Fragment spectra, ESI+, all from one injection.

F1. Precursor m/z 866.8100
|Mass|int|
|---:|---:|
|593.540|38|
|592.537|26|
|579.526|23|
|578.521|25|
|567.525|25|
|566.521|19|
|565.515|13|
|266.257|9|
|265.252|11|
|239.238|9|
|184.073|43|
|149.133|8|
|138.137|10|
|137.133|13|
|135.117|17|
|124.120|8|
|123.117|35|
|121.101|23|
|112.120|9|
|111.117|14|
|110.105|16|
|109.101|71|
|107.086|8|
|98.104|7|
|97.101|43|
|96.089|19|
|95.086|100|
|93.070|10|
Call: Small ions: 137.133 C10H17+, 135.117 C10H15+, 123.117 C9H15+, 121.101 C9H13+, 111.117 C8H15+, 109.101 C8H13+, 97.101 C7H13+, 95.086 C7H11+. No formula scored well. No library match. It comes off at 4286 s.

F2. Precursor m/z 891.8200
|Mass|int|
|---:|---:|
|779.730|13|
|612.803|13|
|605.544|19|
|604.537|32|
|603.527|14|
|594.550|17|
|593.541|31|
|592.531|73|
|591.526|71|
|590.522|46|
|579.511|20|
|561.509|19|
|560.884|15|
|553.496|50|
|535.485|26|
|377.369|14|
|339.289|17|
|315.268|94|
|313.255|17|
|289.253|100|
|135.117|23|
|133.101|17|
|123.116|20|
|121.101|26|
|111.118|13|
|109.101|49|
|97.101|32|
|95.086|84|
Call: Small ions: 135.117 C10H15+, 133.101 C10H13+, 123.116 C9H15+, 121.101 C9H13+, 109.101 C8H13+, 97.101 C7H13+, 95.086 C7H11+. No formula scored well. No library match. It comes off at 4239 s.

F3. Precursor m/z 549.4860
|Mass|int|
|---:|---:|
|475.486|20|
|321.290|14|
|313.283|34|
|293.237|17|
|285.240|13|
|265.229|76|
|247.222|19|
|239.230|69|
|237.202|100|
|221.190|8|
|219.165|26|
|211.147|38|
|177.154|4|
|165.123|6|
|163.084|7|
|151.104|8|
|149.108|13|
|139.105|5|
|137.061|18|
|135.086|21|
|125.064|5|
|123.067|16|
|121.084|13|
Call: Mass differences fit C2H2O3 to 475.486. The ion is C35H65O4+. A better scan would help confirm this. It comes off at 4203 s.

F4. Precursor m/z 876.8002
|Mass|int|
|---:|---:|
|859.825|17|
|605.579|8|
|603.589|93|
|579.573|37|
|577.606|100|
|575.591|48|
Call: The ion is C55H106NO6+. A better scan would help confirm this. It comes off at 4271 s.

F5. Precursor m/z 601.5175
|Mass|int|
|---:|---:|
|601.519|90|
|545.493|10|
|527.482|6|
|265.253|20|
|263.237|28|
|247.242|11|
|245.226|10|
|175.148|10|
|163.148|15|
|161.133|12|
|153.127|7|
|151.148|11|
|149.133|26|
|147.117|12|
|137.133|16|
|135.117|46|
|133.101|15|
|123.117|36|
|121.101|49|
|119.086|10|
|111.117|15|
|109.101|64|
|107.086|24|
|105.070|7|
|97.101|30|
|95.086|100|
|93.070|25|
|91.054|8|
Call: Likely formula C39H70O5 ([M+H-H2O]+, ion C39H69O4+). It comes off at 4220 s.

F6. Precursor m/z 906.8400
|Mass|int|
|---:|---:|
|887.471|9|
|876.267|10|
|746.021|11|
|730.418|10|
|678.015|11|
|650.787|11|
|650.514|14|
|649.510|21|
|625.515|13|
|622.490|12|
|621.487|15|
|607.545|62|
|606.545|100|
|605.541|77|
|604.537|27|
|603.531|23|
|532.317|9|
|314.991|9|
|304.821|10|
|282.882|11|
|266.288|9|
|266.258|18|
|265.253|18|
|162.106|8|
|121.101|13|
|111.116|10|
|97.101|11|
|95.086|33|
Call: Ion formula probably C57H110NO6+. The selected precursor is its M+2 isotope peak. It comes off at 4250 s.

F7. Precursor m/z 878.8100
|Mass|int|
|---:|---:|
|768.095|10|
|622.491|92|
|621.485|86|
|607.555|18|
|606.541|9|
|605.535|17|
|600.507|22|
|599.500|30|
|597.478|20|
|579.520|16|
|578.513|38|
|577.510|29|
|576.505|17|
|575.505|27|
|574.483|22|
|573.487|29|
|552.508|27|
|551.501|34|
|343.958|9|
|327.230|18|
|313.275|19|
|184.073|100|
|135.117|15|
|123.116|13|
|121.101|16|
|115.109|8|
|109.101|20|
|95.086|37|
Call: Small ions: 135.117 C10H15+, 123.116 C9H15+, 121.101 C9H13+, 109.101 C8H13+, 95.086 C7H11+. No formula scored well. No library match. It comes off at 4203 s.

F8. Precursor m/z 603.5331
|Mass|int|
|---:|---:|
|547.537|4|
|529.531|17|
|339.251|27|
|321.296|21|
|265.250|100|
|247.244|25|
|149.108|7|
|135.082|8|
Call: The ion is C39H71O4+. A better scan would help confirm this. It comes off at 4253 s.

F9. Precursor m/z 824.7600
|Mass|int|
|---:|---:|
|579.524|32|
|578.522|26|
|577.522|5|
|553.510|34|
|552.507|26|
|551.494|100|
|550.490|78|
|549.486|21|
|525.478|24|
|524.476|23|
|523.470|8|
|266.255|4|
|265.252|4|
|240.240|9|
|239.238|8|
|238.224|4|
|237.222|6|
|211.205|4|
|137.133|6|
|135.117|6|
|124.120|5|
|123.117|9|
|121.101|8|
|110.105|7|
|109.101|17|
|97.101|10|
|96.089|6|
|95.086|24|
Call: Ion formula probably C51H100NO6+. The selected precursor is its M+2 isotope peak. It comes off at 4210 s.

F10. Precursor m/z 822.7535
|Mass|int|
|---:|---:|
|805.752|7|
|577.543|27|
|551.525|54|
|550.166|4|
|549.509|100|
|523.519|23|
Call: Ion formula probably C51H100NO6+. It comes off at 4223 s.

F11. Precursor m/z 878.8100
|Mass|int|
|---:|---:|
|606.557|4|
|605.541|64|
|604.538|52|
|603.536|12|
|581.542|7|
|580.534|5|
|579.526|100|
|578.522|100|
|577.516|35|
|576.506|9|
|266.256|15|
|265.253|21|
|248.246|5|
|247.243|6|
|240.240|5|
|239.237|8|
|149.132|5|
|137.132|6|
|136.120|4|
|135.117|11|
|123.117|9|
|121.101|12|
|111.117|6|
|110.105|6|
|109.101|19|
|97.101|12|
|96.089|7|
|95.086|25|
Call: Ion formula probably C55H106NO6+. The selected precursor is its M+2 isotope peak. It comes off at 4260 s.

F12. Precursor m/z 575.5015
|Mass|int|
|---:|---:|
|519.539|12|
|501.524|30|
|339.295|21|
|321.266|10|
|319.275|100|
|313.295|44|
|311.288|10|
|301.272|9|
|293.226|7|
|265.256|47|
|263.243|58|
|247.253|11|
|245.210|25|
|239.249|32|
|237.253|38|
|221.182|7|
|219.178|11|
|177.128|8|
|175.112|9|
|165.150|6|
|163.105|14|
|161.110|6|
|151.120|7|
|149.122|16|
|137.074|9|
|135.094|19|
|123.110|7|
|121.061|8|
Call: The ion is C37H67O4+. A better scan would help confirm this. Some main peaks are unassigned, so the spectrum may be mixed. It comes off at 4213 s.

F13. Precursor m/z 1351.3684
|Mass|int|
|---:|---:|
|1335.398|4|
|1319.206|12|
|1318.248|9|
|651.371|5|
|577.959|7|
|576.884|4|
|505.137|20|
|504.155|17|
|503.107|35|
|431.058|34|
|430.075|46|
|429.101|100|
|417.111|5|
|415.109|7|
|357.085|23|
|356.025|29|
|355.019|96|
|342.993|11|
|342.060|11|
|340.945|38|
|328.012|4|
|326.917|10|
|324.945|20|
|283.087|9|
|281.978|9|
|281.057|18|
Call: Reads as siloxane background ion. A better scan would help confirm this. It comes off at 4201 s.

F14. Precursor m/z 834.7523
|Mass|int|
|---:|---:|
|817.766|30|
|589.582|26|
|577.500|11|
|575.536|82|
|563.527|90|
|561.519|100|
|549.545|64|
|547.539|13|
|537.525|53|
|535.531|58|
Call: The ion is C52H100NO6+. A better scan would help confirm this. It comes off at 4182 s.

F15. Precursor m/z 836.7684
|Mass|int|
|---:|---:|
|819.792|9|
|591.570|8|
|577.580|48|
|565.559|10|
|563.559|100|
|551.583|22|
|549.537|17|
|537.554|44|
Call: The ion is C52H102NO6+. A better scan would help confirm this. It comes off at 4226 s.

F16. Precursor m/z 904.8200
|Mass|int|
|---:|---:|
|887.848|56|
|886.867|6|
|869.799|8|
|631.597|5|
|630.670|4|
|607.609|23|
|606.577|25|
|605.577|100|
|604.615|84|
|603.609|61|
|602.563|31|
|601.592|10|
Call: Ion formula probably C57H108NO6+. The selected precursor is its M+2 isotope peak. It comes off at 4268 s.

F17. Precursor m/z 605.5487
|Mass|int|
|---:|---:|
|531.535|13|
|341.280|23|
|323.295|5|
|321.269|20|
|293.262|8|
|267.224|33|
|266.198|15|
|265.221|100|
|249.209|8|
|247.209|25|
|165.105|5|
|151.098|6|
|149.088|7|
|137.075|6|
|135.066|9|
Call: The ion is C39H73O4+. A better scan would help confirm this. It comes off at 4298 s.

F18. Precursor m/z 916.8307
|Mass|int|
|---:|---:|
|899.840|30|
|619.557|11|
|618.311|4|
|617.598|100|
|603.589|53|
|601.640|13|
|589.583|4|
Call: Ion formula probably C58H110NO6+. It comes off at 4277 s.

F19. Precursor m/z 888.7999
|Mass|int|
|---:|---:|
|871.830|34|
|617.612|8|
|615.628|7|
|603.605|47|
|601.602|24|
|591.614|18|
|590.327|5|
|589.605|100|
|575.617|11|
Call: Ion formula probably C56H106NO6+. A better scan would help confirm this. It comes off at 4231 s.

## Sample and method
Organism: Mus musculus
Mass spectrometer: LTQ Orbitrap Velos
Study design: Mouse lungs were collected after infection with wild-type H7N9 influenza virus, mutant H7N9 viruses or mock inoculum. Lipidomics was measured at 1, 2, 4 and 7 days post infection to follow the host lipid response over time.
Time: 7 days
Material: lung
Method: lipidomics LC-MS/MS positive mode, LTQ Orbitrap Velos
Title: Mouse lung lipidome response to a wild type infectious clone of H7N9 Influenza virus and mutants
